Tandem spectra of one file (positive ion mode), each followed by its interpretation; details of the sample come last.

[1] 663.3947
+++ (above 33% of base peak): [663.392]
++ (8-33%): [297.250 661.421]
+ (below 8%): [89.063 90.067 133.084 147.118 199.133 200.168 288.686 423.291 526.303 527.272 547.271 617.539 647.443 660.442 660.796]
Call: Best ion formula, uncertain: C33H59O13+. This scan alone may not settle the call. Eluted at 6.0 min.

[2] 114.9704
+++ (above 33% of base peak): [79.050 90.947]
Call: Reads as inorganic or metal-containing ion. Confidence 0.80. Eluted at 1.4 min.

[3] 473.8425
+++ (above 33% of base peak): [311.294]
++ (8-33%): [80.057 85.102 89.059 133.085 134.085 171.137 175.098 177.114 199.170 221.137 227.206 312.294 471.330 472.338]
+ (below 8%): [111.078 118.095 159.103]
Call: By mass alone: 89.059 C4H9O2+. Commonly read as 89.059 (polyethylene glycol unit), though other structures fit. No formula scored well. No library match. Eluted at 7.8 min.

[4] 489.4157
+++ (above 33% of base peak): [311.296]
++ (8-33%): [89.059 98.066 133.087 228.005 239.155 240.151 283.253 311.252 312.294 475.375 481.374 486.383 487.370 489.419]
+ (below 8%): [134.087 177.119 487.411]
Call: Best ion formula, uncertain: C28H57O6+. Eluted at 8.0 min.

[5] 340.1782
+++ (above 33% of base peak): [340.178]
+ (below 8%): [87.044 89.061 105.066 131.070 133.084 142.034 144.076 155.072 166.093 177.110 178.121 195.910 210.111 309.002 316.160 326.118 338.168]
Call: By mass alone: 144.076 C5H10N3O2+, 87.044 C4H7O2+. No formula scored well. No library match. Eluted at 3.0 min.

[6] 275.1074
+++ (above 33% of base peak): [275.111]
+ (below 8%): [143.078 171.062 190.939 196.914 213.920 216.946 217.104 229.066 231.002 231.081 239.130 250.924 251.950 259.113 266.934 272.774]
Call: Losses from the precursor: HCl to 239.130, C2H6O to 229.066. No formula scored well. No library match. Eluted at 1.6 min.

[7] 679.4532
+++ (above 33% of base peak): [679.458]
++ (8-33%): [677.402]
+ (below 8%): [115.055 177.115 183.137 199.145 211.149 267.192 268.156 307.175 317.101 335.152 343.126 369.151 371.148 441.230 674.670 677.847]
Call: By mass alone: 115.055 C9H7+. No formula scored well. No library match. Eluted at 5.3 min.

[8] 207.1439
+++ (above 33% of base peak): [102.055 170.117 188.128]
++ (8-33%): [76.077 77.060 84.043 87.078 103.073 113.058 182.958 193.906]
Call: By mass alone: 102.055 C4H8NO2+. No formula scored well. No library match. Eluted at 0.9 min.

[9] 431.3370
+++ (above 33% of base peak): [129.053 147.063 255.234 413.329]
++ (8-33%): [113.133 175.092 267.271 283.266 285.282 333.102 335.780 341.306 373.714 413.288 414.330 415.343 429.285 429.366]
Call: Best ion formula, uncertain: C24H47O6+. This scan alone may not settle the call. Eluted at 7.4 min.

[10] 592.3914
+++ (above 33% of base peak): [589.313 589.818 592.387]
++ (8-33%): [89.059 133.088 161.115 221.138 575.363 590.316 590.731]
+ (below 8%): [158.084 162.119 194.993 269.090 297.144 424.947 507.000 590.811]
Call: Losses from the precursor: NH3 to 575.363. By mass alone: 89.059 C4H9O2+. Commonly read as 89.059 (polyethylene glycol unit), though other structures fit. No formula scored well. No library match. Eluted at 3.3 min.

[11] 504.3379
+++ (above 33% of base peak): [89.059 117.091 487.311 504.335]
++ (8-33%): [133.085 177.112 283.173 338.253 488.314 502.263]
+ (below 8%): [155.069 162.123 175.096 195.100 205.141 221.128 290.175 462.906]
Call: Losses from the precursor: NH3 to 487.311. By mass alone: 162.123 C6H16N3O2+, 117.091 C6H13O2+, 89.059 C4H9O2+. Commonly read as 89.059 (polyethylene glycol unit), though other structures fit. No formula scored well. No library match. Eluted at 3.2 min.

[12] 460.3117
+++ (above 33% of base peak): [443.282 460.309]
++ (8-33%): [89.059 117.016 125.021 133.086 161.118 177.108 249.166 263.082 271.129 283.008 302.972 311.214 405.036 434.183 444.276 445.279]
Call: Best ion formula, uncertain: C20H46NO10+. This scan alone may not settle the call. Confidence 0.73. Eluted at 3.1 min.
Ranked candidates for C20H42O10 [M+NH4]+: PEG-10EO, CCOCCOCCOCCOCCOCCOCCOCCOCCOCCO 0.30; OCCOCCOCCOCCOCCCCOCCOCCOCCOCCO 0.05; not listed 0.65
Assigned peaks: 89.059: C4H9O2+; 133.086: C6H13O3+; 443.282: C20H43O10+ (loss of NH3); 460.309: C20H46NO10+ (precursor)

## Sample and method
Species: Homo sapiens
MS platform: maXis
Study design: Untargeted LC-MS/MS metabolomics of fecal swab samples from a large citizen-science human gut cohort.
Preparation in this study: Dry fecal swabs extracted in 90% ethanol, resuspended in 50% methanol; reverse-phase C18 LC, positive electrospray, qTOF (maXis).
Clinical group: unhealthy (not otherwise specified)
Material: feces
Extract: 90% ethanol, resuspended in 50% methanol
Project: AmericanGut3K dataset
MassIVE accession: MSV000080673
